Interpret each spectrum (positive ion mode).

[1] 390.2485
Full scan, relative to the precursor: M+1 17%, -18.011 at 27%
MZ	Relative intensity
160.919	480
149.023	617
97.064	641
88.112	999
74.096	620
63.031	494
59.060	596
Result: Tentative composition C19H36NO7+. This scan alone may not settle the call. Confidence 0.83. Observed at 1800 s. Collision energy 30.

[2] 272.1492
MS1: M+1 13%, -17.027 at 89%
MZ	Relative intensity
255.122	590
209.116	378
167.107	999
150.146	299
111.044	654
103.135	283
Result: Tentative composition C13H22NO5+. Confidence 0.83. Observed at 1799 s. Collision energy 30.

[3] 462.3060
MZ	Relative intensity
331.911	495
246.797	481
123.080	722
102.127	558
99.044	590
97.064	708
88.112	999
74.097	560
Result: Tentative composition C23H44NO8+. This ion alone may not settle the call. Confidence 0.74. The spectrum may be mixed. Observed at 1799 s. Collision energy 30.

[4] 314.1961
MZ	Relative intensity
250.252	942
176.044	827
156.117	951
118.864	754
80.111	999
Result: Tentative composition C16H28NO5+. This ion alone may not settle the call. Some main peaks are unassigned, so the spectrum may be mixed. The spectrum may be mixed. Observed at 1799 s. Collision energy 30.

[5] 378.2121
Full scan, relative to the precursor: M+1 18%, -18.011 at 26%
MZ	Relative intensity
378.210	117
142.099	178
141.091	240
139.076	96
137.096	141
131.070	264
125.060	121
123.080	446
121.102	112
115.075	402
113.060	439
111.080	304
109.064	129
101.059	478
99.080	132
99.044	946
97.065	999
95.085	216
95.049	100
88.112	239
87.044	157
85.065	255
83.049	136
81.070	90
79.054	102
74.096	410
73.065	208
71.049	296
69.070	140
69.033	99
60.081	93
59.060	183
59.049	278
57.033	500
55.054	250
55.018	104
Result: The ion is C17H32NO8+. This scan alone may not settle the call. Confidence 0.91. Observed at 1798 s. Collision energy 30.

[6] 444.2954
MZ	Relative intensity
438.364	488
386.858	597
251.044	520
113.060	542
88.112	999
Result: Tentative composition C23H42NO7+. This scan alone may not settle the call. Some main peaks are unassigned, so the spectrum may be mixed. The spectrum may be mixed. Observed at 1799 s. Collision energy 30.

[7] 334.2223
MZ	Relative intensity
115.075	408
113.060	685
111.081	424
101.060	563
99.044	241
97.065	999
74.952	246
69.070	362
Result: C16H32NO6+; most likely C16H28O6 as [M+NH4]+. No structure assigned. Confidence 0.74. The spectrum may be mixed. Observed at 1799 s. Collision energy 30.

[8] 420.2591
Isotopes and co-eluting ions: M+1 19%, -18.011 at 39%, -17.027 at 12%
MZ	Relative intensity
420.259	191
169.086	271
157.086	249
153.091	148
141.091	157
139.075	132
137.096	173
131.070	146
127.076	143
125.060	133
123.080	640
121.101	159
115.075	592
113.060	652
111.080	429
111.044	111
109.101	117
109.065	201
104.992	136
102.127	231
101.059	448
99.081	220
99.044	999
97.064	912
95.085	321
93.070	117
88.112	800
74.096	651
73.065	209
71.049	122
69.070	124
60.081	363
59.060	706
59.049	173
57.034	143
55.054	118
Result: Tentative composition C20H38NO8+. Confidence 0.88. Observed at 1800 s. Collision energy 30.

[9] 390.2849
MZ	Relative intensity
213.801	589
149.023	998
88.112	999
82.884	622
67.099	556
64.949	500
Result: Tentative composition C20H40NO6+. This scan alone may not settle the call. Some main peaks are unassigned, so the spectrum may be mixed. The spectrum may be mixed. Observed at 1798 s. Collision energy 30.

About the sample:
Acquired on: Thermo Orbitrap ID-X Tribrid
Study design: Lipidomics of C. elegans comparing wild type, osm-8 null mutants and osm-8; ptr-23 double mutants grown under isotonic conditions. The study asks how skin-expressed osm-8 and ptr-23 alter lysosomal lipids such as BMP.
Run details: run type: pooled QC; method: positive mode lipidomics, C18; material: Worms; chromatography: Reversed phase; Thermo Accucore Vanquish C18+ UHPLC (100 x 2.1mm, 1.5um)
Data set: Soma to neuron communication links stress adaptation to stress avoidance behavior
